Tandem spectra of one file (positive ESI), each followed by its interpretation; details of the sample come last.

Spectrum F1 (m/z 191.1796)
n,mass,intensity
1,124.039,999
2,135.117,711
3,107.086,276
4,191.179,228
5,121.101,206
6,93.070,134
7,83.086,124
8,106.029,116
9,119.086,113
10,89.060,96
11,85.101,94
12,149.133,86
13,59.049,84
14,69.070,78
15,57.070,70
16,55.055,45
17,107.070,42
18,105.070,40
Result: Ion formula C14H23+; adduct and structure open. A better scan would help confirm this. The spectrum may be mixed. Retention 1.0 min. Energy setting: 30.

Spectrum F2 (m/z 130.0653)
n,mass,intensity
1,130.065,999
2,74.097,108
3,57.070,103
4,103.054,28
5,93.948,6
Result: Tentative composition C9H8N+. The spectrum may be mixed. Retention 1.0 min. Energy setting: 30.

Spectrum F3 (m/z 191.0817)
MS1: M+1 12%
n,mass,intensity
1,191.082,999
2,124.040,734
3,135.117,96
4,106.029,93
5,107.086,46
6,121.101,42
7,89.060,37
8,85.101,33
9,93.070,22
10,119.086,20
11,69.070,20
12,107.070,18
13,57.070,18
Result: Main product ions: 124.040 C6H6NO2+, 107.086 C8H11+, 106.029 C6H4NO+. Likely formula C10H10N2O2 ([M+H]+, ion C10H11N2O2+). Retention 1.0 min. Energy setting: 30.
Structure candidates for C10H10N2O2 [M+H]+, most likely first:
N#CCCCOC(=O)c1cccnc1 (in silico): 18%
something else: 82%

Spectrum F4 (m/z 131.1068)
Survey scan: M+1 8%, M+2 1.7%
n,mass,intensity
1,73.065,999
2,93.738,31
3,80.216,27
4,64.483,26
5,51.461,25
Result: Ion formula C7H15O2+; adduct and structure open. Possibly formed in the source. Retention 1.0 min. Energy setting: 30.

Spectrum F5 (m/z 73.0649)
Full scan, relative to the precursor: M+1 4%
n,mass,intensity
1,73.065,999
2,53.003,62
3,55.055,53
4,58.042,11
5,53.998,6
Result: Likely formula C4H8O ([M+H]+, ion C4H9O+). Retention 1.0 min. Energy setting: 30.

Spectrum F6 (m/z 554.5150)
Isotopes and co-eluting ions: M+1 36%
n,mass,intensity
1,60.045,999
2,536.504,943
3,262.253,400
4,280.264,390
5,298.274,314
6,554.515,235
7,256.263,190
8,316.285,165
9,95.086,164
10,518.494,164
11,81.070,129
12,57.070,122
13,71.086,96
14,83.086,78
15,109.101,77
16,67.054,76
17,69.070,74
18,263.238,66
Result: Assigned ions: 536.504 C34H66NO3+, 298.274 C18H36NO2+, 280.264 C18H34NO+, 262.253 C18H32N+, 256.263 C16H34NO+, 60.045 C2H6NO+. A weak lead: Cer 34:1;O3, C34H67NO4, [M+H]+. Retention 1.0 min. Energy setting: 30.

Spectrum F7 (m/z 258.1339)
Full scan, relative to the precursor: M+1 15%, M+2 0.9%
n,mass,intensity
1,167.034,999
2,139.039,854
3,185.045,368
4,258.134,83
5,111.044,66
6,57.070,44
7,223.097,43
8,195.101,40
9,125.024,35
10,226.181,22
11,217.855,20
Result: Assigned ions: 185.045 C8H9O5+, 139.039 C7H7O3+. Likely formula C12H16O5 ([M+NH4]+, ion C12H20NO5+). Retention 1.0 min. Energy setting: 30.

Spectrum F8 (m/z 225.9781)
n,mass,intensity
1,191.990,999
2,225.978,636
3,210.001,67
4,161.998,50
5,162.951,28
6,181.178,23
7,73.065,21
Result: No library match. Ranked ion formulas (unconfirmed): C6H5NNaO5S+ (score 0.09, explains 53%). Losses from the precursor: H2S to 191.990. Retention 1.0 min. Energy setting: 30.

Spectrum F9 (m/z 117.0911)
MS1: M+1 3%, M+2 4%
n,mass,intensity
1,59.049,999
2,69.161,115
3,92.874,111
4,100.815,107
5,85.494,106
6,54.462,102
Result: Ion formula C6H13O2+; adduct and structure open. A better scan would help confirm this. Retention 1.0 min. Energy setting: 30.

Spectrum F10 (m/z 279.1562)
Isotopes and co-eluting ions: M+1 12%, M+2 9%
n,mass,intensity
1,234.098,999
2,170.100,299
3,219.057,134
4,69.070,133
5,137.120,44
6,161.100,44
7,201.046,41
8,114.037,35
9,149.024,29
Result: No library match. Ranked ion formulas (unconfirmed): C12H27N2OS2+ (score 0.90, explains 78%). The first would be C12H26N2OS2 as [M+H]+. If C12H27N2OS2+: peaks explained: 234.098 C10H20NOS2+, 170.100 C9H16NS+, 161.100 C8H17OS+, 69.070 C5H9+. Losses from the precursor: C2H7N to 234.098. Retention 1.0 min. Energy setting: 30.

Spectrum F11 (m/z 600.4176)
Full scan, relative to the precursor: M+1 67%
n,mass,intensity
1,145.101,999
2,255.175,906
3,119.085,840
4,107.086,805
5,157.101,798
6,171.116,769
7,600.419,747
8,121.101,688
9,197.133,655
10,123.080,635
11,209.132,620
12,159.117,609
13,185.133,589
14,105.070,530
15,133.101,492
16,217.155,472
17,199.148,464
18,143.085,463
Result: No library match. Formula: undetermined. Low-mass fragments fit 159.117 C12H15+, 157.101 C12H13+, 145.101 C11H13+, 123.080 C8H11O+, 121.101 C9H13+, 119.085 C9H11+, 107.086 C8H11+, 105.070 C8H9+. Retention 1.0 min. Energy setting: 30.

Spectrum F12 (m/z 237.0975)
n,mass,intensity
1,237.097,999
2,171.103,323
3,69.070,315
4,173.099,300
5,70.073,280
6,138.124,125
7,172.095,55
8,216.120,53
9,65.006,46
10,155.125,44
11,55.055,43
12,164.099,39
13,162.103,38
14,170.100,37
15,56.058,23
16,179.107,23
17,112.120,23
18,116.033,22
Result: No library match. Formula: undetermined. Low-mass fragments fit 162.103 C9H12N3+, 69.070 C5H9+, 55.055 C4H7+. Retention 1.0 min. Energy setting: 30.

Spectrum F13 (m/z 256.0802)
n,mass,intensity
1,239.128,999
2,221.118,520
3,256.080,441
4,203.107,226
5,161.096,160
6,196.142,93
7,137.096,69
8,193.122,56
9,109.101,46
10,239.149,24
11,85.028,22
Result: Ion formula C10H19NNaOS2+; adduct and structure open. This ion alone may not settle the call. Much of the strong signal is not assigned to this ion. The spectrum may be mixed. Retention 1.0 min. Energy setting: 30.

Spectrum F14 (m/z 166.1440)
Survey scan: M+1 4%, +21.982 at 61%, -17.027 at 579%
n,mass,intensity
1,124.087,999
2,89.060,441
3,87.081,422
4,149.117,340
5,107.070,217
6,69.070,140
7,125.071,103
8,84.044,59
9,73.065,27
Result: Ion formula C7H20NO3+; adduct and structure open. Likely class: Organooxygen compounds. Retention 1.0 min. Energy setting: 30.

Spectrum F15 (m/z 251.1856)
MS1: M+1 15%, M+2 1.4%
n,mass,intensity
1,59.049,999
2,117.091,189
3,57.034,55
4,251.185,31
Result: Main product ions: 117.091 C6H13O2+, 59.049 C3H7O+, 57.034 C3H5O+. Tentatively Tetrapropylene glycol, CC(O)COC(C)COC(C)COC(C)CO (C12H26O5, [M+H]+). Likely class: Organooxygen compounds. Retention 1.1 min. Energy setting: 30.
Structure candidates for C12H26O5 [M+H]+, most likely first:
Tetrapropylene glycol, CC(O)COC(C)COC(C)COC(C)CO: 54%
CC(O)COCC(C)OC(C)COCC(C)O: 7%
1-[2-[2-(2-hydroxypropoxy)propoxy]propoxy]propan-2-ol, CC(O)COCC(C)OCC(C)OCC(C)O: 6%
3-[3-[3-(3-hydroxypropoxy)propoxy]propoxy]propan-1-ol, OCCCOCCCOCCCOCCCO: 4%
something else: 29%

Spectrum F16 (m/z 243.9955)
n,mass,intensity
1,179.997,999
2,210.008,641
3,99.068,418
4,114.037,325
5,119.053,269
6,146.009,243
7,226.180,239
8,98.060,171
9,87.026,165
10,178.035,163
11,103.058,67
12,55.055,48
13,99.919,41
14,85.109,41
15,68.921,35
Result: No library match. Formula: undetermined. Losses from the precursor: H2S to 210.008. Retention 1.1 min. Energy setting: 30.

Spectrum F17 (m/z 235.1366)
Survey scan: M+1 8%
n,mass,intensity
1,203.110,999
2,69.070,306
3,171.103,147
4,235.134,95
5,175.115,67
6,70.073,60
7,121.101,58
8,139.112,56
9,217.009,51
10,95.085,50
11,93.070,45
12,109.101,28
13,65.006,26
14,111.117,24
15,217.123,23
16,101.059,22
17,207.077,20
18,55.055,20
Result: Fragments: 203.110 C10H19O2S+, 175.115 C9H19OS+, 69.070 C5H9+. Likely formula C11H22O3S ([M+H]+, ion C11H23O3S+). Retention 1.1 min. Energy setting: 30.
Structure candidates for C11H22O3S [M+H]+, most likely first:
COC(=O)CCCCCCCC[S+](C)[O-] (in silico): 19%
something else: 81%

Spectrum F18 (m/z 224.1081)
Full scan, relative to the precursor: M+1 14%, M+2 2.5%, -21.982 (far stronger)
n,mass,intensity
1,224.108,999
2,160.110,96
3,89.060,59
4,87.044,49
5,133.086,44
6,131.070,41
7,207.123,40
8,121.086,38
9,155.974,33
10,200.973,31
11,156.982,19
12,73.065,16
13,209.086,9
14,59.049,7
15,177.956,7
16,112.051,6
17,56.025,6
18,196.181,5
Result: Assigned ions: 160.110 C9H15NNa+, 73.065 C4H9O+, 59.049 C3H7O+. Tentatively 9-methanesulfinylnonanenitrile, C[S+]([O-])CCCCCCCCC#N (C10H19NOS, [M+Na]+). Retention 1.1 min. Energy setting: 30.
Structure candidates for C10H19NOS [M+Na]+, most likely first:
9-methanesulfinylnonanenitrile, C[S+]([O-])CCCCCCCCC#N: 65%
something else: 35%

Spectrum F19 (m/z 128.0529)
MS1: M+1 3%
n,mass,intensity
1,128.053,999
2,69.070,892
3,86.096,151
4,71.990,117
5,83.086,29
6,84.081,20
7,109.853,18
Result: Assigned ions: 71.990 C2H2NS+, 69.070 C5H9+. Tentatively 4-Pentenyl isothiocyanate, C=CCCCN=C=S (C6H9NS, [M+H]+). Likely class: Isothiocyanates. Retention 1.1 min. Energy setting: 30.
Structure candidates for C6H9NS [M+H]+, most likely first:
4-Pentenyl isothiocyanate, C=CCCCN=C=S: 68%
4-isothiocyanato-2-methylbut-1-ene, C=C(C)CCN=C=S: 11%
C=CC(C)CN=C=S: 3%
something else: 18%

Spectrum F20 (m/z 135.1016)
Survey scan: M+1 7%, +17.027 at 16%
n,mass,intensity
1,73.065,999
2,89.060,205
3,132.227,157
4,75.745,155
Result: Main product ions: 89.060 C4H9O2+, 73.065 C4H9O+. Likely 2-(2-Ethoxyethoxy)ethanol, CCOCCOCCO (C6H14O3, [M+H]+). Likely class: Organooxygen compounds. Retention 1.1 min. Energy setting: 30.
Structure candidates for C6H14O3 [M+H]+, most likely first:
2-(2-Ethoxyethoxy)ethanol, CCOCCOCCO: 80%
something else: 20%

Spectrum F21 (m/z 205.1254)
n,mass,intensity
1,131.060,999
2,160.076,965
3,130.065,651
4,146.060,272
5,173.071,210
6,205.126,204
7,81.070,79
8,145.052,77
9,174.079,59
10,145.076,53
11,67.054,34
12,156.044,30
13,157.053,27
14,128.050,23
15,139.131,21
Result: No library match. Formula: undetermined. The spectrum may be mixed. Retention 1.1 min. Energy setting: 30.

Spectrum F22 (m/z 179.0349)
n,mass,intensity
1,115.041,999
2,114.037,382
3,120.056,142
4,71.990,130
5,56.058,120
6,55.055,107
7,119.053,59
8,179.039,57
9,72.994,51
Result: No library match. Formula: undetermined. The spectrum may be mixed. Retention 1.1 min. Energy setting: 30.

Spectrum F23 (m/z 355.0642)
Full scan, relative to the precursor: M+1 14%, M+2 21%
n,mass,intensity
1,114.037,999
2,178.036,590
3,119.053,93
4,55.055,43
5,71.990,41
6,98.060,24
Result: Possibly a dimer of the ion at 178.036. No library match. Ranked ion formulas (unconfirmed): C11H19N2O7S2+ (score 0.15, explains 100%). Retention 1.1 min. Energy setting: 30.

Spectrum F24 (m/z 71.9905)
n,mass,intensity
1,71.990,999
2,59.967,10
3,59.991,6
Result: Ion formula C2H2NS+; adduct and structure open. Possibly formed in the source. Retention 1.1 min. Energy setting: 30.

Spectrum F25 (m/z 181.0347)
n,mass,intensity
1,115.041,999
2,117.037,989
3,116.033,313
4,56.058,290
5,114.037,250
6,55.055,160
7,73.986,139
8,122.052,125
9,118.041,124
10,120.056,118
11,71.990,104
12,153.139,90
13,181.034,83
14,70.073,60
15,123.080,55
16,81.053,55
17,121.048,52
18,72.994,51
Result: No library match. Formula: undetermined. Retention 1.1 min. Energy setting: 30.

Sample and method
Sample origin: Arabidopsis thaliana
Mass spectrometer: Thermo Q Exactive HF hybrid Orbitrap
This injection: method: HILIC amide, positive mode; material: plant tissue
Title: Arabidopsis Nit1 knockout metabolomics
Repository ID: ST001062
